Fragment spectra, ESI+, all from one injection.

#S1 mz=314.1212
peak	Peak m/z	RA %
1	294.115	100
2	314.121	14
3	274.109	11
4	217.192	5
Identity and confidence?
Losses from the precursor: HF to 294.115. tR 1172 s.

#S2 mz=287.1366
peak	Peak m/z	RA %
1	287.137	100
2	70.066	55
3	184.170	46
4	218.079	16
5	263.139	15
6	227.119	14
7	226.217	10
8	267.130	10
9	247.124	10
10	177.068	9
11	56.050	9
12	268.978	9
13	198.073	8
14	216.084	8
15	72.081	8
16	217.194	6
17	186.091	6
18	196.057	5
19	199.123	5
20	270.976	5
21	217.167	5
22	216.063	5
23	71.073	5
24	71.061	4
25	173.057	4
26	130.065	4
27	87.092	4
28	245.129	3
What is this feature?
Losses from the precursor: HF to 267.130. Small ions: 130.065 C9H8N+, 87.092 C4H11N2+, 72.081 C4H10N+, 71.061 C3H7N2+, 70.066 C4H8N+, 56.050 C3H6N+. tR 1173 s.

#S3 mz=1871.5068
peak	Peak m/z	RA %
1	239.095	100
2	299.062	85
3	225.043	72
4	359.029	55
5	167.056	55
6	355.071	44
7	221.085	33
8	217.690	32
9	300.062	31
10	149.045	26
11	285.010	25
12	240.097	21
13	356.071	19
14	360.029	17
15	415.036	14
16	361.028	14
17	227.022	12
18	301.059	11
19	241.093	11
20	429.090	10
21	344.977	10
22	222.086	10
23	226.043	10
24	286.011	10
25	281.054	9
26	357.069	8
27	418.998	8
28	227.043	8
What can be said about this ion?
Likely siloxane background ion. tR 1149 s.

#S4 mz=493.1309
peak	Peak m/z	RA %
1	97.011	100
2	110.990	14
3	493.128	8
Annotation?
Ranked ion formulas (unconfirmed): C25H26NaO7S+, score 0.15. tR 1157 s.

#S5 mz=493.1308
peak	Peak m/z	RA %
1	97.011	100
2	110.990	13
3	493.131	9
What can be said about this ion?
Ranked ion formulas (unconfirmed): C25H26NaO7S+, score 0.11. tR 1181 s.

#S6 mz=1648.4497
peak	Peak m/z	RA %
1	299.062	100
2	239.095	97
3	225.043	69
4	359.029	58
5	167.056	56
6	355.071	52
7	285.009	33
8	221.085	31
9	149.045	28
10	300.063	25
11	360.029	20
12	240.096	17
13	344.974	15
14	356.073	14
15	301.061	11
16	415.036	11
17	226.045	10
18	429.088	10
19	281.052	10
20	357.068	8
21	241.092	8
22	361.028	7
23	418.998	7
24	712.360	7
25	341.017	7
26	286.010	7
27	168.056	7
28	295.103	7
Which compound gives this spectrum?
Likely siloxane background ion. tR 1152 s.

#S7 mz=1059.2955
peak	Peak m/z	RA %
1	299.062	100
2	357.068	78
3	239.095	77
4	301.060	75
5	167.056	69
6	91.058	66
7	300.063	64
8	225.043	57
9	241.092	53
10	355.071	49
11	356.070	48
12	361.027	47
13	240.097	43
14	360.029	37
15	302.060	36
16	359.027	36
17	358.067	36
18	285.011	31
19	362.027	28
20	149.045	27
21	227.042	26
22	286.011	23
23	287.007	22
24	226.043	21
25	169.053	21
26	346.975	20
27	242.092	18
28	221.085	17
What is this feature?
Not annotated. tR 1143 s.

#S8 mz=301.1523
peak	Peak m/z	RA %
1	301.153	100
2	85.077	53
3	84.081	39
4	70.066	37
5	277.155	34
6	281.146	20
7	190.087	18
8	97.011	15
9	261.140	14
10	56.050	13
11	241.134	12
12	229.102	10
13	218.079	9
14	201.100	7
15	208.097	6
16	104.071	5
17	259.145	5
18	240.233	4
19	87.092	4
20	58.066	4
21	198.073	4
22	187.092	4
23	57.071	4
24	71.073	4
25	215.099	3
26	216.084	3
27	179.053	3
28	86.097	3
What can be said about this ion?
Losses from the precursor: HF to 281.146. Small ions: 104.071 C4H10NO2+, 87.092 C4H11N2+, 86.097 C5H12N+, 85.077 C4H9N2+, 84.081 C5H10N+, 70.066 C4H8N+, 58.066 C3H8N+, 57.071 C4H9+, 56.050 C3H6N+. tR 1173 s.

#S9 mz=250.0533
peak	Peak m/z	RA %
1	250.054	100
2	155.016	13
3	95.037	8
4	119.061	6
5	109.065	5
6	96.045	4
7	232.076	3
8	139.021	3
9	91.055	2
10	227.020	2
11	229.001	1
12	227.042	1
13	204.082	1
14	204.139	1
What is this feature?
Small ions: 109.065 C7H9O+, 96.045 C5H6NO+, 91.055 C7H7+. tR 1145 s.

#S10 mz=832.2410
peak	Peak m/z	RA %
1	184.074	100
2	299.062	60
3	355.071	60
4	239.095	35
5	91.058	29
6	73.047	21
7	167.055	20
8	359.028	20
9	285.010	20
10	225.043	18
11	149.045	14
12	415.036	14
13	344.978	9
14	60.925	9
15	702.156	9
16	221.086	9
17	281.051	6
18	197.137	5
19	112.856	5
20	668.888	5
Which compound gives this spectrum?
Likely siloxane background ion. tR 1182 s.

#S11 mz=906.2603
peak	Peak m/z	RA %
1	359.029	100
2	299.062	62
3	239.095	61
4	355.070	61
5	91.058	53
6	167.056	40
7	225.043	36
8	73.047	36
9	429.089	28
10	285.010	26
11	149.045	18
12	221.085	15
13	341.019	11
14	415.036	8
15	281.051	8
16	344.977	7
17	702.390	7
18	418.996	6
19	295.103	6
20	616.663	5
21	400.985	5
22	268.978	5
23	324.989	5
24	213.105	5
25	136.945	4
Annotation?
Likely siloxane background ion. tR 1163 s.

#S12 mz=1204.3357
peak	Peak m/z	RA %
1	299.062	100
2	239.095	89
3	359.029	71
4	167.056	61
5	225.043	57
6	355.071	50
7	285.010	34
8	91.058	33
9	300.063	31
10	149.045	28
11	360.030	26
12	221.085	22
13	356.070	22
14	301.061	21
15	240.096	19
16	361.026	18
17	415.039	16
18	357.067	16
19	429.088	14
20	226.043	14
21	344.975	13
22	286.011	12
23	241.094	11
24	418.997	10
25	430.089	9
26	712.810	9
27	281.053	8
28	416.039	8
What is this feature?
Likely siloxane background ion. tR 1172 s.

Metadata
Sample origin: Danio rerio
MS platform: Thermo Q Exactive HF-X Orbitrap
Genotype: tango2 mutant
Time: 4 weeks
Material: muscle
Method: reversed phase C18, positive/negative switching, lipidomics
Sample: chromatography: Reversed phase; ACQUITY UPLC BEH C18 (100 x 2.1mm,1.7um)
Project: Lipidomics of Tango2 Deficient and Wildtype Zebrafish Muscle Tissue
